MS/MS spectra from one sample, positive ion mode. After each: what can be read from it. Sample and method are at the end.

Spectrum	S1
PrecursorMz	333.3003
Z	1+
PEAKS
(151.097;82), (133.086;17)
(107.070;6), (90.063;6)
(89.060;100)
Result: Tentatively 2-[2-(2-tridecoxyethoxy)ethoxy]ethanol, CCCCCCCCCCCCCOCCOCCOCCO or a related isomer (C19H40O4, [M+H]+). Likely class: Organooxygen compounds. RT 6.1 min.
Peaks:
107.070 = C4H11O3+
151.097 = C6H15O4+ (loss of C13H26)
Chance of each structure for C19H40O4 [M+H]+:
2-[2-(2-tridecoxyethoxy)ethoxy]ethanol, CCCCCCCCCCCCCOCCOCCOCCO (0.70)
not listed (0.30)

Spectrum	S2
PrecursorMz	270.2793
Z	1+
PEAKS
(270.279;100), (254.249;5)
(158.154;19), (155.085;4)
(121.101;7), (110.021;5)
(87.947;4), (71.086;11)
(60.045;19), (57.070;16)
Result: Best ion formula, uncertain: C17H36NO+. RT 6.5 min.
Peaks:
57.070 = C4H9+
60.045 = C2H6NO+
71.086 = C5H11+ (loss of C12H25NO)
121.101 = C9H13+ (loss of C8H23NO)
158.154 = C9H20NO+ (loss of C8H16)
254.249 = C16H32NO+ (loss of CH4)
270.279 = precursor

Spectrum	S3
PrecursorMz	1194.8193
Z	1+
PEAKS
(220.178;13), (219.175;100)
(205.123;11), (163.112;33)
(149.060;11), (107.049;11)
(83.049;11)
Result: Likely Antioxidant 1010, CC(C)(C)c1cc(CCC(=O)OCC(COC(=O)CCc2cc(C(C)(C)C)c(O)c(C(C)(C)C)c2)(COC(=O)CCc2cc(C(C)(C)C)c(O)c(C(C)(C)C)c2)COC(=O)CCc2cc(C(C)(C)C)c(O)c(C(C)(C)C)c2)cc(C(C)(C)C)c1O (C73H108O12, [M+NH4]+). RT 6.2 min.
Peaks:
83.049 = C5H7O+
107.049 = C7H7O+ hydroxybenzyl
149.060 = C9H9O2+
163.112 = C11H15O+
205.123 = C13H17O2+
219.175 = C15H23O+ from *Cc1cc(C(C)(C)C)c(O)c(C(C)(C)C)c1
Chance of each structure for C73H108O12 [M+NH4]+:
Antioxidant 1010, CC(C)(C)c1cc(CCC(=O)OCC(COC(=O)CCc2cc(C(C)(C)C)c(O)c(C(C)(C)C)c2)(COC(=O)CCc2cc(C(C)(C)C)c(O)c(C(C)(C)C)c2)COC(=O)CCc2cc(C(C)(C)C)c(O)c(C(C)(C)C)c2)cc(C(C)(C)C)c1O (0.70)
not listed (0.30)

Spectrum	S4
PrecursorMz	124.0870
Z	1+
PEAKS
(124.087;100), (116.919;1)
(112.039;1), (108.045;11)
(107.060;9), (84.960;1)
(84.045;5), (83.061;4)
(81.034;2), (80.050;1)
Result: The ion is C6H10N3+. RT 6.7 min.

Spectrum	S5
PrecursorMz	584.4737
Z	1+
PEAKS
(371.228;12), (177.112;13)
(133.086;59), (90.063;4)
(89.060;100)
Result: Tentatively CCCCCCCCCCCCCCOCCOCCOCCOCCOCCOCCOCCOCCO or a related isomer (C30H62O9, [M+NH4]+). RT 6.3 min.
Peaks:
89.060 = C4H9O2+
133.086 = C6H13O3+
177.112 = C8H17O4+
371.228 = C16H35O9+
Chance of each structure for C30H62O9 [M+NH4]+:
CCCCCCCCCCCCCCOCCOCCOCCOCCOCCOCCOCCOCCO (0.60)
not listed (0.40)

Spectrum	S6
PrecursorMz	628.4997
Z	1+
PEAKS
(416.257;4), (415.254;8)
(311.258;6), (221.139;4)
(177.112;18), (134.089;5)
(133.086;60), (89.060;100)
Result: Tentatively CCCCCCCCCCCCCCOCCOCCOCCOCCOCCOCCOCCOCCOCCO or a related isomer (C32H66O10, [M+NH4]+). Likely class: Organooxygen compounds. RT 6.3 min.
Peaks:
89.060 = C4H9O2+
133.086 = C6H13O3+
177.112 = C8H17O4+
221.139 = C10H21O5+
311.258 = C19H35O3+
415.254 = C18H39O10+
Chance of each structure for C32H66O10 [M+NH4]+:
CCCCCCCCCCCCCCOCCOCCOCCOCCOCCOCCOCCOCCOCCO (0.64)
not listed (0.36)

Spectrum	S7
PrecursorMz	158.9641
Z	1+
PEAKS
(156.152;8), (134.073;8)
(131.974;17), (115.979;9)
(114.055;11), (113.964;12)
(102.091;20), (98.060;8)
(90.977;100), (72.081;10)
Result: Reads as inorganic or metal-containing ion. RT 6.1 min.

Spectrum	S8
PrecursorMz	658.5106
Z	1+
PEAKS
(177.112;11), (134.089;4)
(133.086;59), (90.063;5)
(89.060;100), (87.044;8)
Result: Ion C33H72NO11+, likely [M+NH4]+ of C33H68O11; structure open. Likely class: Organooxygen compounds. RT 6.0 min.
Peaks:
87.044 = C4H7O2+
89.060 = C4H9O2+
133.086 = C6H13O3+
177.112 = C8H17O4+
Chance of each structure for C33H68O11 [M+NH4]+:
C13-Alcohol-10-ethoxylate, CCCCCCCCCCCCCOCCOCCOCCOCCOCCOCCOCCOCCOCCOCCO (0.23)
CCCCCCCCCCCC(C)OCCOCCOCCOCCOCCOCCOCCOCCOCCOCCO (0.20)
CC(C)CCCCCCCCCCOCCOCCOCCOCCOCCOCCOCCOCCOCCOCCO (0.05)
not listed (0.52)

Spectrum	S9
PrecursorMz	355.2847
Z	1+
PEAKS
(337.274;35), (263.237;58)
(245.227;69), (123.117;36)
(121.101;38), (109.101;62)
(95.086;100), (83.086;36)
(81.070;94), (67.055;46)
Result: Ion C21H39O4+, likely [M+H]+ of C21H38O4; structure open. RT 6.0 min.
Peaks:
67.055 = C5H7+
81.070 = C6H9+
83.086 = C6H11+
95.086 = C7H11+
109.101 = C8H13+
121.101 = C9H13+
123.117 = C9H15+
245.227 = C18H29+ (loss of C3H10O4)
263.237 = C18H31O+ (loss of C3H8O3)
337.274 = C21H37O3+ (loss of H2O)

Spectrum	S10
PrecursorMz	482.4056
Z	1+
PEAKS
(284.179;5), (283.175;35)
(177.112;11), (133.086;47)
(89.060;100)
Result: Ion C25H56NO7+, likely [M+NH4]+ of C25H52O7; structure open. RT 6.0 min.
Peaks:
283.175 = C12H27O7+ (loss of C13H29N)
Chance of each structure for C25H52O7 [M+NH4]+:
CCCCCCCCCCCCCOCCOCCOCCOCCOCCOCCO (0.13)
CCCCCCCCCCCC(C)OCCOCCOCCOCCOCCOCCO (in silico) (0.07)
not listed (0.80)

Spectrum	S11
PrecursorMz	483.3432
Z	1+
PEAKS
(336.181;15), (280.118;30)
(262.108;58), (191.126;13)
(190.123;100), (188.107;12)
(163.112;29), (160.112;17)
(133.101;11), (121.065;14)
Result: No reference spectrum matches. Candidate ion formulas, none certain: C26H47N2O6+ (73% of fragment height). Small ions: 163.112 C11H15O+, 160.112 C11H14N+, 133.101 C10H13+, 121.065 C8H9O+. RT 6.4 min.

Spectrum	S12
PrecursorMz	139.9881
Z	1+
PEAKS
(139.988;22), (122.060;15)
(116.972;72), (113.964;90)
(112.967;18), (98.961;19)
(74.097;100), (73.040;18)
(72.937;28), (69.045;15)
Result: Reads as inorganic or metal-containing ion. This scan alone may not settle the call. RT 5.9 min.

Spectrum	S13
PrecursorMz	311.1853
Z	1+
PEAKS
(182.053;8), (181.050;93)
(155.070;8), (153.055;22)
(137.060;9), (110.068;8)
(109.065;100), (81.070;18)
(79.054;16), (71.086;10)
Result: Ion C17H27O5+, likely [M+H]+ of C17H26O5; structure open. RT 6.4 min.
Peaks:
71.086 = C5H11+
79.054 = C6H7+
81.070 = C6H9+
109.065 = C7H9O+
137.060 = C8H9O2+ (loss of C9H18O3)
153.055 = C8H9O3+ (loss of C9H18O2)
155.070 = C8H11O3+ (loss of C9H16O2)
181.050 = C9H9O4+ (loss of C8H18O)
Chance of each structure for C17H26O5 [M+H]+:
CC(C)COC(=O)C1=C(C(=O)OCC(C)C)C2(C)CCC1O2 (0.11)
dibutyl 3-oxatricyclo[3.2.1.02,4]octane-6,7-dicarboxylate, CCCCOC(=O)C1C2CC(C3OC23)C1C(=O)OCCCC (0.05)
not listed (0.84)

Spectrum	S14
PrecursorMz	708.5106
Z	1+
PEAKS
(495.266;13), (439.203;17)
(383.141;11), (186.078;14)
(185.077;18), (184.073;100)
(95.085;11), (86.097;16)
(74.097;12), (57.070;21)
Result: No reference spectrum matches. Formula: undetermined. Small ions: 95.085 C7H11+, 86.097 C5H12N+, 74.097 C4H12N+, 57.070 C4H9+. RT 6.6 min.

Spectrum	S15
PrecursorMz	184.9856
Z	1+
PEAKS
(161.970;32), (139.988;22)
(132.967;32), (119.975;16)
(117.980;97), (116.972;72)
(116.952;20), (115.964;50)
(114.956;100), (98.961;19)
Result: Reads as inorganic or metal-containing ion. RT 6.3 min.

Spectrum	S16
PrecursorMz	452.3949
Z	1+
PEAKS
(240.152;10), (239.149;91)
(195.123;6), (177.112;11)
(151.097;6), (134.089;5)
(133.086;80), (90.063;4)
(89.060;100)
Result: Likely CCCCCCCCCCCCCCOCCOCCOCCOCCOCCO or a close isomer (C24H50O6, [M+NH4]+). Likely class: Organooxygen compounds. RT 6.4 min.
Peaks:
151.097 = C6H15O4+
195.123 = C8H19O5+
239.149 = C10H23O6+
Chance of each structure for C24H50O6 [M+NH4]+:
CCCCCCCCCCCCCCOCCOCCOCCOCCOCCO (0.75)
not listed (0.25)

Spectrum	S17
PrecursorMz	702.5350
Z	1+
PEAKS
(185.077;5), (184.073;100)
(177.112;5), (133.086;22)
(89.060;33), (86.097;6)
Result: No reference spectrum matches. Formula: undetermined. Small ions: 133.086 C6H13O3+, 89.060 C4H9O2+, 86.097 C5H12N+. Possible markers: 133.086 (polyethylene glycol unit), 89.060 (polyethylene glycol unit). RT 5.9 min.

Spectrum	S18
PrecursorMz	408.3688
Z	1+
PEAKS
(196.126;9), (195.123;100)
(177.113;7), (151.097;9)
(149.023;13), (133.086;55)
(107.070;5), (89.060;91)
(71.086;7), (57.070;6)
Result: Tentatively 2-[2-[2-(2-tetradecoxyethoxy)ethoxy]ethoxy]ethanol, CCCCCCCCCCCCCCOCCOCCOCCOCCO or a related isomer (C22H46O5, [M+NH4]+). Likely class: Organooxygen compounds. RT 6.6 min.
Peaks:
57.070 = C4H9+
71.086 = C5H11+
107.070 = C4H11O3+
151.097 = C6H15O4+
195.123 = C8H19O5+
Chance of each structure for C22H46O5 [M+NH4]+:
2-[2-[2-(2-tetradecoxyethoxy)ethoxy]ethoxy]ethanol, CCCCCCCCCCCCCCOCCOCCOCCOCCO (0.62)
not listed (0.38)

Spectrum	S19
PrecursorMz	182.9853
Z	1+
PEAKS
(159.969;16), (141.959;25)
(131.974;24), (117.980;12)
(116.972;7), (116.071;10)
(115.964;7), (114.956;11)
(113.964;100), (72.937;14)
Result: Reads as inorganic or metal-containing ion. RT 6.1 min.

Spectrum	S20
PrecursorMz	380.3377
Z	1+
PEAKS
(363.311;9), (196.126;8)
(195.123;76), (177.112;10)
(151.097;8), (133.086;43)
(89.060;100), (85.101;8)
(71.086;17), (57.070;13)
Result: Tentatively 3,6,9,12-Tetraoxatetracosan-1-ol, CCCCCCCCCCCCOCCOCCOCCOCCO or a related isomer (C20H42O5, [M+NH4]+). RT 5.9 min.
Peaks:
57.070 = C4H9+
71.086 = C5H11+
85.101 = C6H13+
151.097 = C6H15O4+
195.123 = C8H19O5+ (loss of C12H27N)
363.311 = C20H43O5+ (loss of NH3)
Chance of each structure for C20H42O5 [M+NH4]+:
3,6,9,12-Tetraoxatetracosan-1-ol, CCCCCCCCCCCCOCCOCCOCCOCCO (0.68)
2-[2-[2-(2-dodecan-2-yloxyethoxy)ethoxy]ethoxy]ethanol, CCCCCCCCCCC(C)OCCOCCOCCOCCO (0.09)
2-[2-[2-(2-dodecan-3-yloxyethoxy)ethoxy]ethoxy]ethanol, CCCCCCCCCC(CC)OCCOCCOCCOCCO (0.06)
not listed (0.17)

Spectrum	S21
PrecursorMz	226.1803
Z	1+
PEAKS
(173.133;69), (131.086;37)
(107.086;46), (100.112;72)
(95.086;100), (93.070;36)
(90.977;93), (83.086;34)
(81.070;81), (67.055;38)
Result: Best ion formula, uncertain: C13H24NO2+. RT 6.7 min.
Peaks:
67.055 = C5H7+ (loss of C8H17NO2)
81.070 = C6H9+ (loss of C7H15NO2)
83.086 = C6H11+ (loss of C7H13NO2)
93.070 = C7H9+ (loss of C6H15NO2)
95.086 = C7H11+ (loss of C6H13NO2)
100.112 = C6H14N+ (loss of C7H10O2)
107.086 = C8H11+ (loss of C5H13NO2)
131.086 = C10H11+ (loss of C3H13NO2)
173.133 = C13H17+ (loss of 2 H2O + NH3)

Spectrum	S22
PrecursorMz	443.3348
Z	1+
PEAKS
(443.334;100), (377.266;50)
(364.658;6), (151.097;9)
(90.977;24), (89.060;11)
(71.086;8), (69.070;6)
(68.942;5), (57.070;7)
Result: Ion C23H48NaO6+, likely [M+Na]+ of C23H48O6; structure open. Likely class: Organooxygen compounds. This ion alone may not settle the call. RT 6.1 min.
Peaks:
57.070 = C4H9+
69.070 = C5H9+
71.086 = C5H11+
151.097 = C6H15O4+
443.334 = precursor

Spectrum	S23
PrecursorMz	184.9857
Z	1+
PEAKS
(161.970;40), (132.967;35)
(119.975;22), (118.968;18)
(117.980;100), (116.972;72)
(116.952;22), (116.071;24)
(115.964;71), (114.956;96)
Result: Reads as inorganic or metal-containing ion. RT 5.9 min.

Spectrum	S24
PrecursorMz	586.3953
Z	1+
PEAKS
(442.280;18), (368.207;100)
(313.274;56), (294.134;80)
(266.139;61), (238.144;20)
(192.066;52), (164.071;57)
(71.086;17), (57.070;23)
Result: Best ion formula, uncertain: C31H56NO9+. This spectrum alone may not be enough to confirm it. RT 6.6 min.
Peaks:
57.070 = C4H9+
71.086 = C5H11+
164.071 = C9H10NO2+
192.066 = C10H10NO3+
238.144 = C13H20NO3+
266.139 = C14H20NO4+
294.134 = C15H20NO5+
313.274 = C19H37O3+
368.207 = C19H30NO6+
442.280 = C23H40NO7+ (loss of C8H16O2)

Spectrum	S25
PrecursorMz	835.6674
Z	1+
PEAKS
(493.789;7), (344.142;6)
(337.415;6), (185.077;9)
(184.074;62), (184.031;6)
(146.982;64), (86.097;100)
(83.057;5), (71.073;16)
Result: Best ion formula, uncertain: C47H93N2NaO6P+. RT 6.2 min.
Peaks:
86.097 = C5H12N+
146.982 = C2H5NaO4P+

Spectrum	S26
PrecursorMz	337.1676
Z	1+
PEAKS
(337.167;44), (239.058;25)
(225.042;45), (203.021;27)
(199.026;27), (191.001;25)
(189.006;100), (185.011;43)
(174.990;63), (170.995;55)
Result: Reads as metal adduct ion. RT 6.5 min.

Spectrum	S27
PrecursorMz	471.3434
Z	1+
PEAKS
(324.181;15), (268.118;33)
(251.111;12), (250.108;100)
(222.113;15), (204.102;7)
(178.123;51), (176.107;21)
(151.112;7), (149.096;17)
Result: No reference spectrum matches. Candidate ion formulas, none certain: C25H47N2O6+ (63% of fragment height). Small ions: 151.112 C10H15O+, 149.096 C10H13O+. RT 6.3 min.

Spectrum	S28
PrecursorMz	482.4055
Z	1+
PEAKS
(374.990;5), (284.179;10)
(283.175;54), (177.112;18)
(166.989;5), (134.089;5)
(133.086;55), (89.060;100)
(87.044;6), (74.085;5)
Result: Ion C25H56NO7+, likely [M+NH4]+ of C25H52O7; structure open. Likely class: Organooxygen compounds. RT 6.7 min.
Peaks:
87.044 = C4H7O2+
283.175 = C12H27O7+ (loss of C13H29N)
Chance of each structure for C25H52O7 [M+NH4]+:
CCCCCCCCCCCCCOCCOCCOCCOCCOCCOCCO (0.27)
CCCCCCCCCCCC(C)OCCOCCOCCOCCOCCOCCO (in silico) (0.08)
not listed (0.65)

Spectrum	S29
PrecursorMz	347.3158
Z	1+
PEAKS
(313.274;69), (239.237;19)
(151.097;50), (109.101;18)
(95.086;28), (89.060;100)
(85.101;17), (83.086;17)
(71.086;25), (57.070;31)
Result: Tentatively 2-[2-(2-tetradecoxyethoxy)ethoxy]ethanol, CCCCCCCCCCCCCCOCCOCCOCCO or a related isomer (C20H42O4, [M+H]+). Likely class: Organooxygen compounds. RT 6.5 min.
Peaks:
57.070 = C4H9+
71.086 = C5H11+
83.086 = C6H11+
85.101 = C6H13+
95.086 = C7H11+
109.101 = C8H13+
151.097 = C6H15O4+ (loss of C14H28)
313.274 = C19H37O3+ (loss of CH6O)
Chance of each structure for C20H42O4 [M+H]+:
2-[2-(2-tetradecoxyethoxy)ethoxy]ethanol, CCCCCCCCCCCCCCOCCOCCOCCO (0.64)
not listed (0.36)

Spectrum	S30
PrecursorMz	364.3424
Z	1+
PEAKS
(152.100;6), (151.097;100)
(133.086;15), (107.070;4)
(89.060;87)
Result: Tentatively 2-[2-(2-tetradecoxyethoxy)ethoxy]ethanol, CCCCCCCCCCCCCCOCCOCCOCCO or a related isomer (C20H42O4, [M+NH4]+). Likely class: Organooxygen compounds. RT 6.4 min.
Peaks:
107.070 = C4H11O3+
151.097 = C6H15O4+
Chance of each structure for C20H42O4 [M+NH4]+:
2-[2-(2-tetradecoxyethoxy)ethoxy]ethanol, CCCCCCCCCCCCCCOCCOCCOCCO (0.52)
2-[2-(2-tetradecan-2-yloxyethoxy)ethoxy]ethanol, CCCCCCCCCCCCC(C)OCCOCCOCCO (0.05)
not listed (0.43)

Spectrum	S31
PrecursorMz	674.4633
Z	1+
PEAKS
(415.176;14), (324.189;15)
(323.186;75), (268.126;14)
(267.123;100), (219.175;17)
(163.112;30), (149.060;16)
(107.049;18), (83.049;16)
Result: Likely CC(C)(C)c1cc(CCC(=O)OCC(CO)(CO)COC(=O)CCc2cc(C(C)(C)C)c(O)c(C(C)(C)C)c2)cc(C(C)(C)C)c1O (C39H60O8, [M+NH4]+). Likely class: Benzene and substituted derivatives. RT 6.5 min.
Peaks:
83.049 = C5H7O+
107.049 = C7H7O+ hydroxybenzyl
149.060 = C9H9O2+
163.112 = C11H15O+
219.175 = C15H23O+ from *Cc1cc(C(C)(C)C)c(O)c(C(C)(C)C)c1
267.123 = C14H19O5+
323.186 = C18H27O5+
Chance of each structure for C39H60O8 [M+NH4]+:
CC(C)(C)c1cc(CCC(=O)OCC(CO)(CO)COC(=O)CCc2cc(C(C)(C)C)c(O)c(C(C)(C)C)c2)cc(C(C)(C)C)c1O (0.75)
not listed (0.25)

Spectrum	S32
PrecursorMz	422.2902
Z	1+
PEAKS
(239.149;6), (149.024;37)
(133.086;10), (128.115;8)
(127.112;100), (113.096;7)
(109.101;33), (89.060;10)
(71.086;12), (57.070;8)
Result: Ion C24H40NO5+, likely [M+NH4]+ of C24H36O5; structure open. RT 6.4 min.
Peaks:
57.070 = C4H9+
71.086 = C5H11+
109.101 = C8H13+
113.096 = C7H13O+
127.112 = C8H15O+
149.024 = C8H5O3+
Chance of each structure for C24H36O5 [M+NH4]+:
CCCCC(CC)COC(=O)c1ccccc1C(=O)OCC(CC)CCC(C)=O (in silico) (0.11)
not listed (0.89)

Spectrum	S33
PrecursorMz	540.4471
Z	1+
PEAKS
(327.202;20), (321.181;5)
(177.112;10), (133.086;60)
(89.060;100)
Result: Tentatively CCCCCCCCCCCCCCOCCOCCOCCOCCOCCOCCOCCO or a related isomer (C28H58O8, [M+NH4]+). RT 6.3 min.
Peaks:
327.202 = C14H31O8+
Chance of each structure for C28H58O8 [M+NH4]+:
CCCCCCCCCCCCCCOCCOCCOCCOCCOCCOCCOCCO (0.60)
not listed (0.40)

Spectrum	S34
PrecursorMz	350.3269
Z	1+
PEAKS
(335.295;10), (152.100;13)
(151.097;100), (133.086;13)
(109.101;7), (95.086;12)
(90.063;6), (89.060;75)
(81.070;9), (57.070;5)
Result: Tentatively 2-[2-(2-tridecoxyethoxy)ethoxy]ethanol, CCCCCCCCCCCCCOCCOCCOCCO or a related isomer (C19H40O4, [M+NH4]+). RT 6.2 min.
Peaks:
57.070 = C4H9+
81.070 = C6H9+
95.086 = C7H11+
109.101 = C8H13+
151.097 = C6H15O4+ (loss of C13H29N)
Chance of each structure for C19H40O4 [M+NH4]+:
2-[2-(2-tridecoxyethoxy)ethoxy]ethanol, CCCCCCCCCCCCCOCCOCCOCCO (0.55)
not listed (0.45)

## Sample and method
Sample origin: Homo sapiens
MS platform: Q Exactive
Material: human milk
Repository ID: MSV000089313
